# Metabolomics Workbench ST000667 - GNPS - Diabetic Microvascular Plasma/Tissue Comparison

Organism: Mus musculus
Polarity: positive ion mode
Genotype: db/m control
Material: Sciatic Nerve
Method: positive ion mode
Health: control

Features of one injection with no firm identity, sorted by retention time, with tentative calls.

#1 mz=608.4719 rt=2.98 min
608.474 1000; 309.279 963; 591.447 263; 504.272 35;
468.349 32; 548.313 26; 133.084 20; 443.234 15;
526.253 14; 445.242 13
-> Mass differences fit NH3 to 591.447.

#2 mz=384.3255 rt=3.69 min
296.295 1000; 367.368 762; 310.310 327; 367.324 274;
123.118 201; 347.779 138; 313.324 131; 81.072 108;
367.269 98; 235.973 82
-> Small ions: 123.118 C9H15+, 81.072 C6H9+.

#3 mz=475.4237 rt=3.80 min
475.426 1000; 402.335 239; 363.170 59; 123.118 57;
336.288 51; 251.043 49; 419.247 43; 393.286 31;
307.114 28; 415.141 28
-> Small ions: 123.118 C9H15+. Formula candidates: C30H55N2O2+ 0.16.

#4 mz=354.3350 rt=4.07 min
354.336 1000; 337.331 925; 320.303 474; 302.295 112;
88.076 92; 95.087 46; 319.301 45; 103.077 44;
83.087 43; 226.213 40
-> Tentative composition C22H44NO2+. This ion alone may not settle the call.

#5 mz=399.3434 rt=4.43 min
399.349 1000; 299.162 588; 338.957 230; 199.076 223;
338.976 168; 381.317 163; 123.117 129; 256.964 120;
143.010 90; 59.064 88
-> Small ions: 123.117 C9H15+.

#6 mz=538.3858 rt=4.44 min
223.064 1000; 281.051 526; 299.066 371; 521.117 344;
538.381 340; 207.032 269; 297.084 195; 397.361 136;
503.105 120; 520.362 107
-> Composition C27H57NO7P+; not identified further.

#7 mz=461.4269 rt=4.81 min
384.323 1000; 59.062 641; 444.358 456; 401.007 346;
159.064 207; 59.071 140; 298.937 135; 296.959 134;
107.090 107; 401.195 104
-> Tentative composition C26H57N2O4+. This ion alone may not settle the call.

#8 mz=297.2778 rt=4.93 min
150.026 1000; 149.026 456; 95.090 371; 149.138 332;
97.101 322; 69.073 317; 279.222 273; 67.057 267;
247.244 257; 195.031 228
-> Small ions: 97.101 C7H13+.

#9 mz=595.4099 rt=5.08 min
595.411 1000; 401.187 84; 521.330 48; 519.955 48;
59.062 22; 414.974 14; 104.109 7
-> Composition C31H60N2NaO5S+; not identified further. This ion alone may not settle the call.

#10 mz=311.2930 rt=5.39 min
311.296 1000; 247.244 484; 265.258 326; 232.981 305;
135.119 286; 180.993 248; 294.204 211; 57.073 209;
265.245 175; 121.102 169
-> Tentatively the lipid FA 18:1 ethyl ester (C20H38O2, [M+H]+).

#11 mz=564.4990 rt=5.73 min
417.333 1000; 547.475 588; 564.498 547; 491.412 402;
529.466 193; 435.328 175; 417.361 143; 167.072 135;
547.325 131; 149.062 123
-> Mass differences fit NH3 to 547.475, H2O + NH3 to 529.466.

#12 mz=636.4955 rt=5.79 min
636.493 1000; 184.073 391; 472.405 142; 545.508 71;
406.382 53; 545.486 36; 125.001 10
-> Likely formula C34H70NO7P ([M+H]+, ion C34H71NO7P+). Likely class: Glycerophospholipids.
Peak formulas, by exact mass: 184.073 = C5H15NO4P+ | 545.508 = C33H70O3P+ (loss of CHNO4) | 636.493 = C34H71NO7P+ (precursor)

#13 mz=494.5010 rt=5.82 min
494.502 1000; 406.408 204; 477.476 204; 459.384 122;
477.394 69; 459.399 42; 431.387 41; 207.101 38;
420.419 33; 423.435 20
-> Tentative composition C31H64N3O+. Likely class: Carboximidic acids and derivatives.
Peak formulas, by exact mass: 406.408 = C27H52NO+ (loss of C4H12N2) | 420.419 = C28H54NO+ (loss of C3H10N2) | 423.435 = C27H55N2O+ (loss of C4H9N) | 477.476 = C31H61N2O+ (loss of NH3) | 494.502 = C31H64N3O+ (precursor)

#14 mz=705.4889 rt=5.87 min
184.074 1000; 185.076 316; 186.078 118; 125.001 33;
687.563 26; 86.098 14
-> Probably SM 35:7;O2, C40H69N2O6P, as [M+H]+.
Peak formulas, by exact mass: 184.074 = C5H15NO4P+

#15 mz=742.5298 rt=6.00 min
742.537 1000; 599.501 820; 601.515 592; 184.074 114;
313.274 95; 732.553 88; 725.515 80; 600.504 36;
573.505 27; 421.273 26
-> Tentative composition C41H75NO8P+. What was isolated is the M+2 isotope of that ion.

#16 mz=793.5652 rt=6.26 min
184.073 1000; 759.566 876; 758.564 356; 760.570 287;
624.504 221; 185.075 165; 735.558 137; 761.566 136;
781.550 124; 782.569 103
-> Tentative composition C41H82N2O10P+. This ion alone may not settle the call.

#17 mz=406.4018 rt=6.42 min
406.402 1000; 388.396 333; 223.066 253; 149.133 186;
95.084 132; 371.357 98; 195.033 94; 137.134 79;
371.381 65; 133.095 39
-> Mass differences fit H2O to 388.396. Small ions: 149.133 C11H17+, 137.134 C10H17+.

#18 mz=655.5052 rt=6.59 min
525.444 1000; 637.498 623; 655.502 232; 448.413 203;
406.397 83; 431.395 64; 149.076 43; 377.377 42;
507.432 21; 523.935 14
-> Tentative composition C37H71N2O5S+.
Peak formulas, by exact mass: 377.377 = C26H49O+ | 431.395 = C26H55O2S+ | 448.413 = C29H54NO2+ | 637.498 = C37H69N2O4S+ (loss of H2O) | 655.502 = C37H71N2O5S+ (precursor)

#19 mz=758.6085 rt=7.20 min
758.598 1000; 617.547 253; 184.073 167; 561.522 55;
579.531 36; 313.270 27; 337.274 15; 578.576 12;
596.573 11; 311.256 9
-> Likely formula C43H84NO7P ([M+H]+, ion C43H85NO7P+). Likely class: Glycerophospholipids.
Peak formulas, by exact mass: 184.073 = C5H15NO4P+ | 337.274 = C21H37O3+ | 596.573 = C41H74NO+

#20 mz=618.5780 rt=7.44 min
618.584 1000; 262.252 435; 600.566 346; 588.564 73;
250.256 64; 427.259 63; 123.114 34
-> Tentative composition C40H76NO3+. A better scan would help confirm this.

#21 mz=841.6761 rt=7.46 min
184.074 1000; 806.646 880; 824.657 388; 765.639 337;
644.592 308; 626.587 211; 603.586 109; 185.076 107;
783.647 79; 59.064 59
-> Tentatively the lipid PC O-40:4 (C48H90NO7P, [M+NH4]+).
Peak formulas, by exact mass: 184.074 = C5H15NO4P+ | 626.587 = C42H76NO2+ | 806.646 = C48H89NO6P+ (loss of H2O + NH3) | 824.657 = C48H91NO7P+ (loss of NH3)

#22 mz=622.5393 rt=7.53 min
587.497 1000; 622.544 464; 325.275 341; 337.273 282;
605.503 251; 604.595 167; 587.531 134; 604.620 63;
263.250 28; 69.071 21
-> Composition C38H72NO5+; not identified further.

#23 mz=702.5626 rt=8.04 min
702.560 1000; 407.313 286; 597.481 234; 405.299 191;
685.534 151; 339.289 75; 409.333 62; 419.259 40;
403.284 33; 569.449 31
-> Formula candidates: C38H76N3O8+ 0.18.

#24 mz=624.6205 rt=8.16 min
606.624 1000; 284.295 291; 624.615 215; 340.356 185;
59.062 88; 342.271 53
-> Tentatively the lipid Cer 40:0;O2 (C40H81NO3, [M+H]+). A better scan would help confirm this.
Peak formulas, by exact mass: 284.295 = C18H38NO+ | 340.356 = C22H46NO+ | 606.624 = C40H80NO2+ (loss of H2O)

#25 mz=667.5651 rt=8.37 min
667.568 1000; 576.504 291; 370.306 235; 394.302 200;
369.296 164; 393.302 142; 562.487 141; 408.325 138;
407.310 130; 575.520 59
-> Mass differences fit C3H9NO2 to 576.504.

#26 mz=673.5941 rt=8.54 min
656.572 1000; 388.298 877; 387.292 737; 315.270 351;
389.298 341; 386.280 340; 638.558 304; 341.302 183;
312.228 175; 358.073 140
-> Mass differences fit NH3 to 656.572, H2O + NH3 to 638.558.

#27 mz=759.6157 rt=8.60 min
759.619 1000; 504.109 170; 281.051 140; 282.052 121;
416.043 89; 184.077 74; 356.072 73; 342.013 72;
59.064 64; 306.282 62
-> Likely siloxane background ion. A better scan would help confirm this.

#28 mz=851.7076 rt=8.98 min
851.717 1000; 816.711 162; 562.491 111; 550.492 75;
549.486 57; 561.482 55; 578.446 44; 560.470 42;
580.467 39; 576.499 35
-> Tentative composition C53H96NaO6+.

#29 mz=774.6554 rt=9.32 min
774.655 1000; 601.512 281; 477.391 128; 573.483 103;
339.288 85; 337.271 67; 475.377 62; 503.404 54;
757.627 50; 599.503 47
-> Tentative composition C48H88NO6+.
Peak formulas, by exact mass: 339.288 = C21H39O3+ | 475.377 = C30H51O4+ | 477.391 = C30H53O4+ | 599.503 = C39H67O4+ | 774.655 = C48H88NO6+ (precursor)

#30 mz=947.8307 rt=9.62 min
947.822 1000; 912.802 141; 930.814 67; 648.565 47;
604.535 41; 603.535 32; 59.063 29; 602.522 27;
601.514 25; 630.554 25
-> Mass differences fit NH3 to 930.814, H2O + NH3 to 912.802.
